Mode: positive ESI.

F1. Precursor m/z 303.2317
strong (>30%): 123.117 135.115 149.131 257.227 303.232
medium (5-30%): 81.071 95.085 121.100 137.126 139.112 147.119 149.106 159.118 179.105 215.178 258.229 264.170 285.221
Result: Losses from the precursor: H2O to 285.221, CH2O2 to 257.227. Composition C20H31O2+; not identified further. tR 406 s.

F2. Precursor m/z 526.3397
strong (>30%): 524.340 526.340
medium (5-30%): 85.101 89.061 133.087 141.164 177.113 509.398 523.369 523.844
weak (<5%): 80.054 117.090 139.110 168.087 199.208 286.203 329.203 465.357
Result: By mass alone: 141.164 C10H21+, 85.101 C6H13+. No formula scored well. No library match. tR 406 s.

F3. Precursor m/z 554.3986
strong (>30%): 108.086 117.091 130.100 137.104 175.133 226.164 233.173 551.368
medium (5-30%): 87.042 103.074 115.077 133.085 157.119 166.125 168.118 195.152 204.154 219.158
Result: By mass alone: 117.091 C6H13O2+. No formula scored well. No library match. tR 407 s.

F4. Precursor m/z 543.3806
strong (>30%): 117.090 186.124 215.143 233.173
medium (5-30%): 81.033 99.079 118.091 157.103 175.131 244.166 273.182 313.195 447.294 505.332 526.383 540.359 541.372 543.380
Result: By mass alone: 81.033 C5H5O+. No formula scored well. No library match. tR 409 s.

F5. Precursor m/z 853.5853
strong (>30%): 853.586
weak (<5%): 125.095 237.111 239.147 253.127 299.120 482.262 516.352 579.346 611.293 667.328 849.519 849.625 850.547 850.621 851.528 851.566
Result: Tentative composition C42H86NaO15+. This ion alone may not settle the call. tR 410 s.

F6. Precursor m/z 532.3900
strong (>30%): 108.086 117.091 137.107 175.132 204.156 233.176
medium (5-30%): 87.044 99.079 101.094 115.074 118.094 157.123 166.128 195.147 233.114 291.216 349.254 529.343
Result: By mass alone: 137.107 C8H13N2+, 117.091 C6H13O2+, 87.044 C4H7O2+. No formula scored well. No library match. tR 411 s.

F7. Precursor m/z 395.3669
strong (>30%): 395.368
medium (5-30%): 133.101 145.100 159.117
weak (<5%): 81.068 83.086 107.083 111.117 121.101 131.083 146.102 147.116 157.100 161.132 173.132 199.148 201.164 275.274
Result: Tentative composition C29H47+. Class: Steroids and steroid derivatives. Confidence 0.88. tR 412 s.
Ranked candidates: Ikshusterol, CCC(CCC(C)C1CCC2C3C(O)C=C4CC(O)CCC4(C)C3CCC12C)C(C)C as [M+H-2H2O]+ 0.19; Stigmast-4-ene-3,6-diol, CCC(CCC(C)C1CCC2C3CC(O)C4=CC(O)CCC4(C)C3CCC12C)C(C)C as [M+H-2H2O]+ 0.04; CCC(CCC(C)C1CCC2C3C=CC4=CC=CCC4(C)C3CCC12C)C(C)C as [M+H]+ 0.04; something else 0.73

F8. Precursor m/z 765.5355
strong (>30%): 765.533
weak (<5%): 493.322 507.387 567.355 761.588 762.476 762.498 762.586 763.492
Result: Tentative composition C38H78NaO13+. This ion alone may not settle the call. tR 413 s.

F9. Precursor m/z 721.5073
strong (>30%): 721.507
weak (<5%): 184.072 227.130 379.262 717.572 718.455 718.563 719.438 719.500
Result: Tentative composition C36H74NaO12+. This ion alone may not settle the call. tR 413 s.

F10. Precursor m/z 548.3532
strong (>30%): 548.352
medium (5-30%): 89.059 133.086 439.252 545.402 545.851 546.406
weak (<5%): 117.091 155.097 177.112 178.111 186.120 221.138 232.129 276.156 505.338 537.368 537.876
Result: By mass alone: 133.086 C6H13O3+, 117.091 C6H13O2+, 89.059 C4H9O2+. No formula scored well. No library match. tR 413 s.

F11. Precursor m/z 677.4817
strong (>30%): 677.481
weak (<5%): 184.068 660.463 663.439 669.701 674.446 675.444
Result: Composition C34H70NaO11+; not identified further. This ion alone may not settle the call. tR 414 s.

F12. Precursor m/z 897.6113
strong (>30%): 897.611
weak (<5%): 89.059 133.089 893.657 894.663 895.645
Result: Tentative composition C44H90NaO16+. This ion alone may not settle the call. tR 416 s.

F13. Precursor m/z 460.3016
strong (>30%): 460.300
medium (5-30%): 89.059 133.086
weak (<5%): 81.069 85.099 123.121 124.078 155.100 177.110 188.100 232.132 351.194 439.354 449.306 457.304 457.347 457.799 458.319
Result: By mass alone: 133.086 C6H13O3+, 89.059 C4H9O2+. No formula scored well. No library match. tR 416 s.

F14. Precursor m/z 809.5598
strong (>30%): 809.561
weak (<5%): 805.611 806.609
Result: Tentative composition C40H82NaO14+. This ion alone may not settle the call. tR 418 s.

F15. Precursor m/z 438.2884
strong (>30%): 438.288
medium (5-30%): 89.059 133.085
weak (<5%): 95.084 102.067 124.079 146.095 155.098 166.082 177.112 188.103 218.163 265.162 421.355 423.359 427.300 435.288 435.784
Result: By mass alone: 89.059 C4H9O2+. No formula scored well. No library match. tR 418 s.
